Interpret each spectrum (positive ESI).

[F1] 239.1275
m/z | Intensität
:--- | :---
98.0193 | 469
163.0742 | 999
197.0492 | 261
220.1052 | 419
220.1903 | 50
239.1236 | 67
Ion formula C13H19O4+; adduct and structure open. A better scan would help confirm this. Much of the strong signal is not assigned to this ion. Retention time: 248 s.

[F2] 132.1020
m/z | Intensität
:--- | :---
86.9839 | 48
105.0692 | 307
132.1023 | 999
Ion formula C6H14NO2+; adduct and structure open. A better scan would help confirm this. Retention time: 249 s.

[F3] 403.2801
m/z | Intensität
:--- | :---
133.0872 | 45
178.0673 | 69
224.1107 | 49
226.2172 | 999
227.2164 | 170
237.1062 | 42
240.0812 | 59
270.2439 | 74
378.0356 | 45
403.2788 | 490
[M+H]+ of C20H38N2O6; a weak lead is CCCCCCCCCCCC(=O)NCCN(CCOCC(=O)O)CC(=O)O or something close to it. Retention time: 275 s.
Candidates for C20H38N2O6 [M+H]+, with the chance of each: 68% CCCCCCCCCCCC(=O)NCCN(CCOCC(=O)O)CC(=O)O; 32% not listed
Peak formulas, by exact mass: 133.0872 = C6H13O3+; 178.0673 = C13H8N+; 224.1107 = C8H18NO6+; 226.2172 = C14H28NO+; 237.1062 = C8H17N2O6+; 270.2439 = C16H32NO2+; 403.2788 = precursor

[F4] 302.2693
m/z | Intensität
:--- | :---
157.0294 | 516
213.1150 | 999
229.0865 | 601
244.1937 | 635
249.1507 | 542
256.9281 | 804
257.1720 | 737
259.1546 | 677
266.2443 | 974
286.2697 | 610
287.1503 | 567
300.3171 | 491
Best ion formula, uncertain: C17H36NO3+. A better scan would help confirm this. Retention time: 277 s.

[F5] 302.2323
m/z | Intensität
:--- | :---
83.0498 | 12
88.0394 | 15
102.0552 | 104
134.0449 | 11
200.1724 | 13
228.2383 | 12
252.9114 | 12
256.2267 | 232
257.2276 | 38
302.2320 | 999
[M+H]+ of C16H31NO4; a weak lead is 2-[carboxymethyl(dodecyl)amino]acetic acid, CCCCCCCCCCCCN(CC(=O)O)CC(=O)O or something close to it. Class: Carboxylic acids and derivatives. Retention time: 279 s.
Candidates for C16H31NO4 [M+H]+, with the chance of each: 63% 2-[carboxymethyl(dodecyl)amino]acetic acid, CCCCCCCCCCCCN(CC(=O)O)CC(=O)O; 37% not listed
Peak formulas, by exact mass: 83.0498 = C5H7O+; 88.0394 = C3H6NO2+; 102.0552 = C4H8NO2+; 134.0449 = C4H8NO4+; 256.2267 = C15H30NO2+; 302.2320 = precursor

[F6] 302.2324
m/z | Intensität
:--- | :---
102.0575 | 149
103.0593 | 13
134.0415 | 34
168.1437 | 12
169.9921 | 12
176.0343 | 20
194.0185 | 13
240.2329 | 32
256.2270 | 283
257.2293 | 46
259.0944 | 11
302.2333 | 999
C16H32NO4+; most likely C16H31NO4 as [M+H]+. No structure assigned. Class: Carboxylic acids and derivatives. A better scan would help confirm this. Retention time: 281 s.
Candidates for C16H31NO4 [M+H]+, with the chance of each: 12% 2-[carboxymethyl(dodecyl)amino]acetic acid, CCCCCCCCCCCCN(CC(=O)O)CC(=O)O; 88% not listed
Peak formulas, by exact mass: 240.2329 = C15H30NO+; 256.2270 = C15H30NO2+; 302.2333 = precursor

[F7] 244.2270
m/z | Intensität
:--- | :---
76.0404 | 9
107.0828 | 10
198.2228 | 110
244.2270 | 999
C14H30NO2+; most likely C14H29NO2 as [M+H]+. No structure assigned. Class: Carboxylic acids and derivatives. Retention time: 283 s.
Candidates for C14H29NO2 [M+H]+, with the chance of each: 30% 2-(dodecylamino)acetic acid, CCCCCCCCCCCCNCC(=O)O; 24% 2-Amino-tetradecanoic acid, CCCCCCCCCCCCC(N)C(=O)O; 4% 3-methyl-2-(7-methyloctylamino)butanoic acid, CC(C)CCCCCCNC(C(=O)O)C(C)C; 4% 2-(dimethylamino)dodecanoic acid, CCCCCCCCCCC(C(=O)O)N(C)C; 4% 4-methyl-2-(octylamino)pentanoic acid, CCCCCCCCNC(CC(C)C)C(=O)O; 34% not listed
Peak formulas, by exact mass: 76.0404 = C2H6NO2+; 198.2228 = C13H28N+; 244.2270 = precursor

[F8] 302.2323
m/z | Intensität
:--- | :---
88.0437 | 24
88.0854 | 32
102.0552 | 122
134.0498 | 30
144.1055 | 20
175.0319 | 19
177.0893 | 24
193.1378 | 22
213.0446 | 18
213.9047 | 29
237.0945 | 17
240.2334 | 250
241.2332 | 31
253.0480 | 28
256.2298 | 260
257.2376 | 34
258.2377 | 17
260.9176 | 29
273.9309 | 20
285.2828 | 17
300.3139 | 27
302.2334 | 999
[M+H]+ of C16H31NO4; a weak lead is 2-[carboxymethyl(dodecyl)amino]acetic acid, CCCCCCCCCCCCN(CC(=O)O)CC(=O)O or something close to it. Class: Carboxylic acids and derivatives. A better scan would help confirm this. Retention time: 283 s.
Candidates for C16H31NO4 [M+H]+, with the chance of each: 58% 2-[carboxymethyl(dodecyl)amino]acetic acid, CCCCCCCCCCCCN(CC(=O)O)CC(=O)O; 42% not listed
Peak formulas, by exact mass: 102.0552 = C4H8NO2+; 240.2334 = C15H30NO+; 256.2298 = C15H30NO2+; 302.2334 = precursor

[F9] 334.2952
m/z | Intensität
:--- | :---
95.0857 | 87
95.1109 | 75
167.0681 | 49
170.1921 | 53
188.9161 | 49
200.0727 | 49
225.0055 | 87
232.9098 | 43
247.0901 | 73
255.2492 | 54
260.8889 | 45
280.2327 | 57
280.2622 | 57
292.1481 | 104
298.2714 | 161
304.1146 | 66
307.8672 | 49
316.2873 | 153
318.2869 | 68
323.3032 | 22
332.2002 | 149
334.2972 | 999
Best ion formula, uncertain: C18H40NO4+. Retention time: 288 s.

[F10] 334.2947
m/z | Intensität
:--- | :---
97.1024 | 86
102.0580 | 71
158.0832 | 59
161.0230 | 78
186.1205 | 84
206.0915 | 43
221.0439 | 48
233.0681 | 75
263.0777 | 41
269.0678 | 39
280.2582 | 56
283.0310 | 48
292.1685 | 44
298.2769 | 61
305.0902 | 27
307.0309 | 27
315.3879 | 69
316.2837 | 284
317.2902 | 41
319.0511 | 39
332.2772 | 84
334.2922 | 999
Best ion formula, uncertain: C18H40NO4+. A better scan would help confirm this. Retention time: 289 s.

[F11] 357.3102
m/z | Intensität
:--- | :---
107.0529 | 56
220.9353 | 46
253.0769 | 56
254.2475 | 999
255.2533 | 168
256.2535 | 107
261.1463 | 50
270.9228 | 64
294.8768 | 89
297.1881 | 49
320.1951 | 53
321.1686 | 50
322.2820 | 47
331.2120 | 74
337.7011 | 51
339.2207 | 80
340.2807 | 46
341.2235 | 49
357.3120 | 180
Best ion formula, uncertain: C20H41N2O3+. A better scan would help confirm this. Retention time: 298 s.
Candidates for C20H40N2O3 [M+H]+, with the chance of each: 36% carboxymethyl-dimethyl-[3-(tridecanoylamino)propyl]azanium, CCCCCCCCCCCCC(=O)NCCC[N+](C)(C)CC(=O)[O-]; 64% not listed
Peak formulas, by exact mass: 254.2475 = C16H32NO+; 357.3120 = precursor

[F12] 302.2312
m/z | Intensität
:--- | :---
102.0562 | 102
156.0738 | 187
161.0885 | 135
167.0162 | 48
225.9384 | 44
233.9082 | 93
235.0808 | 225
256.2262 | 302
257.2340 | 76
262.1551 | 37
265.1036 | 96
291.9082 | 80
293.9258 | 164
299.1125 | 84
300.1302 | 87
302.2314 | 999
Ion formula C16H32NO4+; adduct and structure open. A better scan would help confirm this. Retention time: 298 s.

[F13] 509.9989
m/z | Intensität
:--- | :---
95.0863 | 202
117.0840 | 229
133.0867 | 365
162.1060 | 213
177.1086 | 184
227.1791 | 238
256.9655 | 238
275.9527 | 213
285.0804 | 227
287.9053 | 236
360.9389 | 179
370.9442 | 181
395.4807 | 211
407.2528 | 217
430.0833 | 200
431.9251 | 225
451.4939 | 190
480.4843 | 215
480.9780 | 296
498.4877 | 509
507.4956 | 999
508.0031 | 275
Fragments with one fitting formula: 95.0863 C7H11+. Retention time: 298 s.

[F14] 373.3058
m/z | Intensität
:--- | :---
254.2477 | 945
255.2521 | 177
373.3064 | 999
[M+H]+ of C20H40N2O4; probably CCCCCCCCCCCCCC(=O)NCCN(CCO)CC(=O)O or a near isomer. Class: Carboxylic acids and derivatives. Retention time: 309 s.
Candidates for C20H40N2O4 [M+H]+, with the chance of each: 81% CCCCCCCCCCCCCC(=O)NCCN(CCO)CC(=O)O; 19% not listed
Peak formulas, by exact mass: 254.2477 = C16H32NO+; 373.3064 = precursor

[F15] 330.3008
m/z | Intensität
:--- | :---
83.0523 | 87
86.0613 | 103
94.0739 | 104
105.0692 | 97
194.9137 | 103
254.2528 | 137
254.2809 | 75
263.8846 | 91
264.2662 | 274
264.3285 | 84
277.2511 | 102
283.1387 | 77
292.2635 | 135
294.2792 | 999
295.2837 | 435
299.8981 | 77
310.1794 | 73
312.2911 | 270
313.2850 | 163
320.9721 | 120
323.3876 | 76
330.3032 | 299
Best ion formula, uncertain: C19H40NO3+. Retention time: 309 s.
Peak formulas, by exact mass: 86.0613 = C4H8NO+; 105.0692 = C8H9+; 264.2662 = C18H34N+; 277.2511 = C19H33O+; 294.2792 = C19H36NO+; 312.2911 = C19H38NO2+; 330.3032 = precursor

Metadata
Organism or sample type: Homo sapiens
Instrument: maXis
Extract: ethanol-water 1:1
Method: C18 reverse phase, ESI positive, maXis
Material: facial skin swab
Clinical group: healthy
Title: Shiseido skin samples
MassIVE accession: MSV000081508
